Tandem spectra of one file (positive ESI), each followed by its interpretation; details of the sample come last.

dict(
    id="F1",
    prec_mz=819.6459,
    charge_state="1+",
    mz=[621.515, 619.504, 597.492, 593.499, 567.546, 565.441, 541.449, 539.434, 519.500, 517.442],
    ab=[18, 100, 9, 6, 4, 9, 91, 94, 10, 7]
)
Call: Ion formula C51H88NaO6+; adduct and structure open. A better scan would help confirm this. Eluted at 25.7 min.

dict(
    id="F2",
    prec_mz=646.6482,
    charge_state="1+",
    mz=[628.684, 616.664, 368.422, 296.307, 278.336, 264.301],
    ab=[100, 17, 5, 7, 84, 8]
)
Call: Ion formula C43H84NO2+; adduct and structure open. A better scan would help confirm this. Some main peaks are unassigned, so the spectrum may be mixed. Eluted at 25.5 min.

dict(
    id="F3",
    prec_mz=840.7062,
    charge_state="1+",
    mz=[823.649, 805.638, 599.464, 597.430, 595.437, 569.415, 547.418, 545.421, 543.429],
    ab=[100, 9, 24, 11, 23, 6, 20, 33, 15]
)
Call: Best ion formula, uncertain: C53H94NO6+. Some main peaks are unassigned, so the spectrum may be mixed. Eluted at 25.9 min.

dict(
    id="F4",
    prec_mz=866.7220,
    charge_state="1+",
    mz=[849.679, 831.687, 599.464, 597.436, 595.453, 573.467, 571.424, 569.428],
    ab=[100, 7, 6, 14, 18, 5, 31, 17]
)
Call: Ion formula C55H96NO6+; adduct and structure open. A better scan would help confirm this. Eluted at 25.9 min.

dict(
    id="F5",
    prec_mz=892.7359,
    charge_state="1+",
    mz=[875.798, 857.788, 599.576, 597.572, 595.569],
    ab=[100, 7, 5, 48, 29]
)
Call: Best ion formula, uncertain: C57H98NO6+. Some main peaks are unassigned, so the spectrum may be mixed. Eluted at 26.0 min.

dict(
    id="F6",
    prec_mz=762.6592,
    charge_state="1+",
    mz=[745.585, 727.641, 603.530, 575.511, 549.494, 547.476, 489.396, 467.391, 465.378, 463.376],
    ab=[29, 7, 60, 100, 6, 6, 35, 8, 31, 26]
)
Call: Ion formula C47H88NO6+; adduct and structure open. Eluted at 25.8 min.

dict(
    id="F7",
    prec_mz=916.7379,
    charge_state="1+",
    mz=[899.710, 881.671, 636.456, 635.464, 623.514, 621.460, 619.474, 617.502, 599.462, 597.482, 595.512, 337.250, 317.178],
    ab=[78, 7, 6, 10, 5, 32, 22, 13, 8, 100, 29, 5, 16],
    ann=["C59H95O6+ loss of NH3", "", "", "C41H63O5+", "", "", "C41H63O4+", "C38H67NO5+•", "", "", "C43H65N+•", "", "C22H23NO+•"]
)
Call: Ion formula C59H98NO6+; adduct and structure open. Eluted at 25.9 min.

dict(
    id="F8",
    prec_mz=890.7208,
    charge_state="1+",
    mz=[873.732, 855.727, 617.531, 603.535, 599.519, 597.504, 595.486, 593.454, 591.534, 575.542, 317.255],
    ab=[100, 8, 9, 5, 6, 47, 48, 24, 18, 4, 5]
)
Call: Best ion formula, uncertain: C57H96NO6+. Eluted at 25.7 min.

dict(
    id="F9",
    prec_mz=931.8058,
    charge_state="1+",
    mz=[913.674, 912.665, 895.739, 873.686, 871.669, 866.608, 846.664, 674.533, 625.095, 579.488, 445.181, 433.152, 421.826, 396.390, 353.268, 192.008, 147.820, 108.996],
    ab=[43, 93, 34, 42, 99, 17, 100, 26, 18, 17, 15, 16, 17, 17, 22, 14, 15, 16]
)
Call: Best ion formula, uncertain: C57H107N2O7+. Another ion of the same compound would help confirm this. Eluted at 25.9 min.

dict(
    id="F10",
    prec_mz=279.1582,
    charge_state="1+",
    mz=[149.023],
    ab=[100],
    ann=["C8H5O3+"]
)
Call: C16H23O4+; most likely C16H22O4 as [M+H]+. No structure assigned. Eluted at 26.0 min.
Structure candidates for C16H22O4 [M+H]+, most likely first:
Dibutyl phthalate, CCCCOC(=O)c1ccccc1C(=O)OCCCC 0.30
Diisobutyl phthalate, CC(C)COC(=O)c1ccccc1C(=O)OCC(C)C 0.11
MEHP, CCCCC(CC)COC(=O)c1ccccc1C(=O)O 0.07
Octyl hydrogen phthalate, CCCCCCCCOC(=O)c1ccccc1C(=O)O 0.05
other 0.47

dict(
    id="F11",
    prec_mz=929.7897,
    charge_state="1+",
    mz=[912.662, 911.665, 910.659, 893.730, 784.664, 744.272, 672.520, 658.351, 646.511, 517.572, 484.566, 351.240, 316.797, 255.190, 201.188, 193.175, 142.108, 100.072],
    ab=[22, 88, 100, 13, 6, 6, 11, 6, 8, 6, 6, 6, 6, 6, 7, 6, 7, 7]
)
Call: Best ion formula, uncertain: C57H105N2O7+. Another ion of the same compound would help confirm this. Eluted at 25.4 min.

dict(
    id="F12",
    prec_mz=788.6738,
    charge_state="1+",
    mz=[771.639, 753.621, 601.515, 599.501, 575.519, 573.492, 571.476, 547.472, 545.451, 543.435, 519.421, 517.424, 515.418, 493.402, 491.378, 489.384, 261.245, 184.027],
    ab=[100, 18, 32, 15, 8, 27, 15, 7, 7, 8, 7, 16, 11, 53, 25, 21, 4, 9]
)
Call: Ion formula C49H90NO6+; adduct and structure open. Eluted at 25.7 min.

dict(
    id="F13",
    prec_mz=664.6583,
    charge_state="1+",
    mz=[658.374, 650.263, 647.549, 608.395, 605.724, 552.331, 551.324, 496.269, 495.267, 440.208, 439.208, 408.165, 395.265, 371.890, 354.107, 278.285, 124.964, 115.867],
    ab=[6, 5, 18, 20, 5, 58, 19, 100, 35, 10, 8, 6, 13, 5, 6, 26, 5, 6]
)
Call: Best ion formula, uncertain: C43H86NO3+. Some main peaks are unassigned, so the spectrum may be mixed. Eluted at 25.5 min.

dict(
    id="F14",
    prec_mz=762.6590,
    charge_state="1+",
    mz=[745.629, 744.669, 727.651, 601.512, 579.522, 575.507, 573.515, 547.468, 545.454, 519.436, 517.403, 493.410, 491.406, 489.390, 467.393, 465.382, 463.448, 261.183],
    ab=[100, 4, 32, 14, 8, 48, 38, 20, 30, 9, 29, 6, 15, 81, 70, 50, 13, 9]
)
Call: Best ion formula, uncertain: C47H88NO6+. Eluted at 25.6 min.

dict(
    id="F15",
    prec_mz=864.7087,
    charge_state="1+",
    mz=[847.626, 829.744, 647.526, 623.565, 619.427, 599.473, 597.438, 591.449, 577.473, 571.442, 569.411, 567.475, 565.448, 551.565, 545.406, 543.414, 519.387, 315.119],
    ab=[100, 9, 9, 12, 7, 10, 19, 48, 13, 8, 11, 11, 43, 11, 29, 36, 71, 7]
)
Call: Best ion formula, uncertain: C55H94NO6+. A better scan would help confirm this. Eluted at 25.8 min.

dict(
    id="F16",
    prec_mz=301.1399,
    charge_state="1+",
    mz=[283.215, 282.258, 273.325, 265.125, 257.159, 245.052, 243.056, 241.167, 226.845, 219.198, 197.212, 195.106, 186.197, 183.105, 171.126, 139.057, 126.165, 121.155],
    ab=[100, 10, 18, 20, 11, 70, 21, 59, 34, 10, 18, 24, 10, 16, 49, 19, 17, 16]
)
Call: Best ion formula, uncertain: C16H22NaO4+. A better scan would help confirm this. Eluted at 25.4 min.

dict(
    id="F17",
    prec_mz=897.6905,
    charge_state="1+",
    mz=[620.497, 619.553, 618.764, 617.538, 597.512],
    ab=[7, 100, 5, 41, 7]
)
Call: Ion formula C57H94NaO6+; adduct and structure open. A better scan would help confirm this. Eluted at 26.0 min.

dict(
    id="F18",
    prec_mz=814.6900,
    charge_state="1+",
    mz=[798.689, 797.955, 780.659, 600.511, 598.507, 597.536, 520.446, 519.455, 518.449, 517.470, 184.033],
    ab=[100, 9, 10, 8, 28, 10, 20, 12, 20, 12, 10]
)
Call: Best ion formula, uncertain: C51H92NO6+. Eluted at 25.7 min.

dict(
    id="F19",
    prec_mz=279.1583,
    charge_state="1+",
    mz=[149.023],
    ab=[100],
    ann=["C8H5O3+"]
)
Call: C16H23O4+; most likely C16H22O4 as [M+H]+. No structure assigned. Eluted at 25.6 min.
Structure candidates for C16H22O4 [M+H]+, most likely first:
Dibutyl phthalate, CCCCOC(=O)c1ccccc1C(=O)OCCCC 0.27
Diisobutyl phthalate, CC(C)COC(=O)c1ccccc1C(=O)OCC(C)C 0.07
Octyl hydrogen phthalate, CCCCCCCCOC(=O)c1ccccc1C(=O)O 0.06
other 0.60

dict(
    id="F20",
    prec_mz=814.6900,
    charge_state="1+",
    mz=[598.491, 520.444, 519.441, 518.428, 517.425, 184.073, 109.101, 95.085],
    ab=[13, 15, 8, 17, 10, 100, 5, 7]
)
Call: Low-mass fragments fit 109.101 C8H13+, 95.085 C7H11+. No confident formula. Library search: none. Eluted at 25.7 min.

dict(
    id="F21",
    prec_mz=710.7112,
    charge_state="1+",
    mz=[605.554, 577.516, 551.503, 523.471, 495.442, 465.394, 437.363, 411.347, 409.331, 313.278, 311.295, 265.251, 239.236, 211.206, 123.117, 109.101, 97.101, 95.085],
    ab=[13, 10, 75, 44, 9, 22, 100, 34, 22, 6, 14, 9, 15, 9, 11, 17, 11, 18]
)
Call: Low-mass fragments fit 123.117 C9H15+, 109.101 C8H13+, 97.101 C7H13+, 95.085 C7H11+. No confident formula. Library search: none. Eluted at 25.6 min.

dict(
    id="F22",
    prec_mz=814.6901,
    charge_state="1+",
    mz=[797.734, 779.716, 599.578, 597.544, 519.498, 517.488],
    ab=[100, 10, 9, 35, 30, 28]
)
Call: Ion formula C51H92NO6+; adduct and structure open. A better scan would help confirm this. Some main peaks are unassigned, so the spectrum may be mixed. Eluted at 25.7 min.

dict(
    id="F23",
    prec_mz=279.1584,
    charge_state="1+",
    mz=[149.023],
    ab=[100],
    ann=["C8H5O3+"]
)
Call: Tentatively Dibutyl phthalate, CCCCOC(=O)c1ccccc1C(=O)OCCCC or a related isomer (C16H22O4, [M+H]+). Eluted at 25.3 min.
Structure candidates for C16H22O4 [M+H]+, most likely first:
Dibutyl phthalate, CCCCOC(=O)c1ccccc1C(=O)OCCCC 0.52
Diisobutyl phthalate, CC(C)COC(=O)c1ccccc1C(=O)OCC(C)C 0.07
MEHP, CCCCC(CC)COC(=O)c1ccccc1C(=O)O 0.05
other 0.36

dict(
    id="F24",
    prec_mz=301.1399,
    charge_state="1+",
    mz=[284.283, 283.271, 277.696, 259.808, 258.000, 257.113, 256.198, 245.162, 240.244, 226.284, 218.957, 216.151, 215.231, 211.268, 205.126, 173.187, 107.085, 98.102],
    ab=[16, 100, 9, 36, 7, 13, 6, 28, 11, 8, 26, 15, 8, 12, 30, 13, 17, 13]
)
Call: Best ion formula, uncertain: C16H22NaO4+. A better scan would help confirm this. Eluted at 25.6 min.

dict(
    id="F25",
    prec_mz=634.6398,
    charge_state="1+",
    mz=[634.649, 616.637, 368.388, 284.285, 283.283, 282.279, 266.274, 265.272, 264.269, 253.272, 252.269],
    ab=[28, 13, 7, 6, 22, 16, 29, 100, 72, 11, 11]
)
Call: Best ion formula, uncertain: C42H82NO2+. The selected precursor is its M+2 isotope peak. Eluted at 25.4 min.

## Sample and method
Organism or sample type: Homo sapiens
Instrument: LTQ Velos ETD
Study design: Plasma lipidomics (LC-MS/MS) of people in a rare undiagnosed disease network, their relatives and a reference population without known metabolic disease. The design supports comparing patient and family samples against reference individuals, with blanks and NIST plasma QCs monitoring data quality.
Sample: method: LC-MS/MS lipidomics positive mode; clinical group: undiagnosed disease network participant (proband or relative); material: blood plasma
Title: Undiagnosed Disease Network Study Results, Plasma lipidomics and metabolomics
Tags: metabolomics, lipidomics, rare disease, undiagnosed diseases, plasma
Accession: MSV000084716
